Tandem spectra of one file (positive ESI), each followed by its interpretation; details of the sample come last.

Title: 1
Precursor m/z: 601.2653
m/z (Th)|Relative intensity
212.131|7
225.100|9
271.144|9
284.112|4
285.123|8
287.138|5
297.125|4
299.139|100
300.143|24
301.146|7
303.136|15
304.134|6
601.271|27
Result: Peaks explained: 299.139 C17H19N2O3+, 285.123 C16H17N2O3+, 271.144 C16H19N2O2+. Likely formula C33H36N4O7 ([M+H]+, ion C33H37N4O7+). Likely class: Tetrapyrroles and derivatives. Confidence 0.89. Retention 311 s.

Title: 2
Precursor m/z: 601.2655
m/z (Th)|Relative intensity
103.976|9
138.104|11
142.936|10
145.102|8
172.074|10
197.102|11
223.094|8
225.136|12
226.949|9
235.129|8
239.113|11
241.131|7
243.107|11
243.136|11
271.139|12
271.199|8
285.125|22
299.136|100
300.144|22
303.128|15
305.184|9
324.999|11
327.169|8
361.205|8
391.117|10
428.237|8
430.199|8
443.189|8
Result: Likely formula C33H36N4O7 ([M+H]+, ion C33H37N4O7+). Likely class: Tetrapyrroles and derivatives. A better scan would help confirm this. Confidence 0.85. Retention 312 s.
Structure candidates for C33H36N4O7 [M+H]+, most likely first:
  C=CC1=C(C)C(=Cc2[nH]c(Cc3[nH]c(C=C4NC(=O)C(C)=C4C=C)c(C)c3CCC(=O)O)c(CCC(=O)O)c2C)[NH+]([O-])C1=O (7%)
  C=CC1=C(C)C(=Cc2[nH]c(Cc3[nH]c(C4OC45NC(=O)C(C)=C5C=C)c(C)c3CCC(=O)O)c(CCC(=O)O)c2C)NC1=O (4%)
  C=CC1=C(C)C(=Cc2[nH]c(Cc3[nH]c(C=C4NC(=O)C(C)=C4C4CO4)c(C)c3CCC(=O)O)c(CCC(=O)O)c2C)NC1=O (in silico) (4%)
  other (85%)

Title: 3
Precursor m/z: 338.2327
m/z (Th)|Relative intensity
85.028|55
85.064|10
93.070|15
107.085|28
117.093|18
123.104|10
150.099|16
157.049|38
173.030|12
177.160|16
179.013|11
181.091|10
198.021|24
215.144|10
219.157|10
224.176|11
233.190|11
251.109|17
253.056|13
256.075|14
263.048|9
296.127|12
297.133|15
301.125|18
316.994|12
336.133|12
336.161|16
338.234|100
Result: Fragment formulas: 233.190 C16H25O+, 157.049 C7H9O4+, 107.085 C8H11+, 93.070 C7H9+, 85.064 C5H9O+, 85.028 C4H5O2+. Best ion formula, uncertain: C19H32NO4+. Retention 313 s.

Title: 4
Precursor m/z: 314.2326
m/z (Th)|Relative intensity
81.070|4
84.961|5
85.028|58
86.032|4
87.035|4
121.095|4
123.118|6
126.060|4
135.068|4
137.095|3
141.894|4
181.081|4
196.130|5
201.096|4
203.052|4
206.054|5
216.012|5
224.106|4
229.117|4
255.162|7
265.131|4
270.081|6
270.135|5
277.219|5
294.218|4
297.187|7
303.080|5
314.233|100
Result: Main product ions: 85.028 C4H5O2+, 81.070 C6H9+. Best ion formula, uncertain: C17H32NO4+. Confidence 0.87. Retention 314 s.

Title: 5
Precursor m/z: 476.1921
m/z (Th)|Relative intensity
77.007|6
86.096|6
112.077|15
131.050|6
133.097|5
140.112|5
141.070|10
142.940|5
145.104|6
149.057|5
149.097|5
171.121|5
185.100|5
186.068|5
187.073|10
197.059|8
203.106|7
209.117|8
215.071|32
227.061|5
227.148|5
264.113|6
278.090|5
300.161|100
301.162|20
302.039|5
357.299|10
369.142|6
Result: Best ion formula, uncertain: C24H30NO9+. Confidence 0.80. Retention 314 s.

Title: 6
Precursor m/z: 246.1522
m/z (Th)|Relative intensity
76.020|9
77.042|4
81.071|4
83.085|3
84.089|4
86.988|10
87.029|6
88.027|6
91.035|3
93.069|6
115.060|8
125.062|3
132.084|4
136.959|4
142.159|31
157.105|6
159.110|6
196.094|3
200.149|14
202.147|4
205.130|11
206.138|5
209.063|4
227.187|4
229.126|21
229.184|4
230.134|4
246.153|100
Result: Fragment formulas: 229.126 C12H21O2S+, 157.105 C9H17S+, 142.159 C9H20N+, 93.069 C7H9+. Likely formula C12H23NO2S ([M+H]+, ion C12H24NO2S+). Retention 315 s.

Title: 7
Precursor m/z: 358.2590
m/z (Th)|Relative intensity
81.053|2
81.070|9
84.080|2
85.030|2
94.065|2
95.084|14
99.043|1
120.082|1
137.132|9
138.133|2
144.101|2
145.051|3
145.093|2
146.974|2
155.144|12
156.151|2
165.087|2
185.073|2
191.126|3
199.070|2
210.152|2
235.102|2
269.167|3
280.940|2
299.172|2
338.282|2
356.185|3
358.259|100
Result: Best ion formula, uncertain: C19H36NO5+. A better scan would help confirm this. Retention 315 s.

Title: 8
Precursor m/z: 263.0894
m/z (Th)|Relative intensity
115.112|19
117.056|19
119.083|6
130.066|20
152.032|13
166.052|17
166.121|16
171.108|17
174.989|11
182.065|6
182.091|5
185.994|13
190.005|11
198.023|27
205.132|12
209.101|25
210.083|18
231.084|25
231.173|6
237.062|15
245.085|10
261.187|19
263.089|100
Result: Best ion formula, uncertain: C12H16NaO5+. A better scan would help confirm this. Some main peaks are unassigned, so the spectrum may be mixed. Retention 316 s.

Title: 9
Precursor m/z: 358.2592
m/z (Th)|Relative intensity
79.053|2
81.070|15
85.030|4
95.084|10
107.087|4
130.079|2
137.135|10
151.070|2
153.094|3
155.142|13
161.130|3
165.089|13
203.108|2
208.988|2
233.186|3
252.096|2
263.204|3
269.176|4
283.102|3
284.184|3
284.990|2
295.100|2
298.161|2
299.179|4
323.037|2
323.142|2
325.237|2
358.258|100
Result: Assigned ions: 269.176 C15H25O4+, 155.142 C10H19O+, 81.070 C6H9+. Best ion formula, uncertain: C19H36NO5+. Retention 316 s.

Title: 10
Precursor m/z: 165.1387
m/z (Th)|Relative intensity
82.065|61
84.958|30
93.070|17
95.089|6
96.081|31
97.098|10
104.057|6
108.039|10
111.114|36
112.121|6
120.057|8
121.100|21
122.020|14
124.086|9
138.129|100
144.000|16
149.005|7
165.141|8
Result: Composition C10H17N2+; not identified further. A better scan would help confirm this. Some main peaks are unassigned, so the spectrum may be mixed. Retention 319 s.

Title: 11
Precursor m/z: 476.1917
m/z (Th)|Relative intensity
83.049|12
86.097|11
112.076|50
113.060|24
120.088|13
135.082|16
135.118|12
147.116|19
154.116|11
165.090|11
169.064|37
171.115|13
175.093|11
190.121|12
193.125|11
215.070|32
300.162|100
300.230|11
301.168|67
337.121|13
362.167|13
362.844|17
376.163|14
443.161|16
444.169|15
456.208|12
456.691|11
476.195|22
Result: Best ion formula, uncertain: C24H30NO9+. A better scan would help confirm this. Retention 320 s.

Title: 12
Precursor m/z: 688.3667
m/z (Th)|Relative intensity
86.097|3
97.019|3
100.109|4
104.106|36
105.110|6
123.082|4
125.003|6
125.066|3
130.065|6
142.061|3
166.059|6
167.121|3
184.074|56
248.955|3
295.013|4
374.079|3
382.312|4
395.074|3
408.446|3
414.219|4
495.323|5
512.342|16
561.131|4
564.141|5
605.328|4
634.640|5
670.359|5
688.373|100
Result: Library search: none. No confident formula. Fragments with one fitting formula: 130.065 C9H8N+, 104.106 C5H14NO+, 86.097 C5H12N+. Commonly read as 104.106 (choline), though other structures fit. Retention 322 s.

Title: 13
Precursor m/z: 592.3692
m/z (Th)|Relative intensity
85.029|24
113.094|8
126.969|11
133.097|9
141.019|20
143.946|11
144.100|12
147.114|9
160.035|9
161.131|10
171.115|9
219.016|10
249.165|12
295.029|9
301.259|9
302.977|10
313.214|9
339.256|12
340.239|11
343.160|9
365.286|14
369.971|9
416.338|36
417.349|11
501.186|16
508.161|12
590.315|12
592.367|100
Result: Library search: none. No confident formula. Losses from the precursor: C6H8O6 to 416.338. Fragments with one fitting formula: 133.097 C5H13N2O2+, 85.029 C4H5O2+. Retention 322 s.

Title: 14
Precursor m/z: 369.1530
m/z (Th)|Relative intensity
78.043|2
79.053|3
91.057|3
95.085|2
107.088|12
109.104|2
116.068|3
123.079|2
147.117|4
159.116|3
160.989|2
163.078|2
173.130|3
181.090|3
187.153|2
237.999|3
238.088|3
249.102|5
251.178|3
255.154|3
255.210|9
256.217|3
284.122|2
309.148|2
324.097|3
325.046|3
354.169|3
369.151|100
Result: Best ion formula, uncertain: C16H26NaO8+. A better scan would help confirm this. Retention 323 s.

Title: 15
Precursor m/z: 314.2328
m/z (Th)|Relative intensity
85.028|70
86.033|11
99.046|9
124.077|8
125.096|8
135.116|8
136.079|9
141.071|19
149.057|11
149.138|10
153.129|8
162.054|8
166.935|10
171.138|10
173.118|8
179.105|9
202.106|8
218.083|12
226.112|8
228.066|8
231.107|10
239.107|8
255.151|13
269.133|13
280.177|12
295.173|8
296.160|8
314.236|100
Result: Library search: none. No confident formula. Fragments with one fitting formula: 173.118 C9H17O3+, 125.096 C8H13O+, 85.028 C4H5O2+. Retention 323 s.

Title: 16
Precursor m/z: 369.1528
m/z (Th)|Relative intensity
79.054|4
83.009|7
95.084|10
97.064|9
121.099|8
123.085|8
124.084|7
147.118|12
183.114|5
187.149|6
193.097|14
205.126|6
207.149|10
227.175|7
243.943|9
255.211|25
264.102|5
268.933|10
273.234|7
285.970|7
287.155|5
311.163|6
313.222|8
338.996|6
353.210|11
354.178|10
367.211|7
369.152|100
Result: Best ion formula, uncertain: C16H26NaO8+. A better scan would help confirm this. Retention 325 s.

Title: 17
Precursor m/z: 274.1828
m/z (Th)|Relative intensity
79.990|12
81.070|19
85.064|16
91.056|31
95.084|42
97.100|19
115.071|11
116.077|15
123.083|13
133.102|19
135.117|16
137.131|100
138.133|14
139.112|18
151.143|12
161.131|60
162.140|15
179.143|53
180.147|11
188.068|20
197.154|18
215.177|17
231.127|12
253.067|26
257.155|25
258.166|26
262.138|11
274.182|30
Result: Composition C14H28NO2S+; not identified further. A better scan would help confirm this. Retention 326 s.

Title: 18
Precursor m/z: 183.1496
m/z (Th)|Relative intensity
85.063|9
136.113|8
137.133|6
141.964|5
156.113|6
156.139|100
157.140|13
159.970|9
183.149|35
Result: Likely formula C10H18N2O ([M+H]+, ion C10H19N2O+). A better scan would help confirm this. Confidence 0.89. Retention 328 s.

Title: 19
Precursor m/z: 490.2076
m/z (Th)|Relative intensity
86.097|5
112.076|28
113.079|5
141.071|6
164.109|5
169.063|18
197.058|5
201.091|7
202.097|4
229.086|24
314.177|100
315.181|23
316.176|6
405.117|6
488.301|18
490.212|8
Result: Fragment formulas: 229.086 C14H13O3+, 201.091 C13H13O2+, 141.071 C11H9+, 112.076 C6H10NO+. Likely formula C25H31NO9 ([M+H]+, ion C25H32NO9+). Retention 329 s.

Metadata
Source: Homo sapiens
Mass spectrometer: maXis 4G
Preparation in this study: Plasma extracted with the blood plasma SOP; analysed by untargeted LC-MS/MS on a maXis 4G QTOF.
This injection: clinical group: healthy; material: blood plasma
Project: Nobel twin study blood plasma
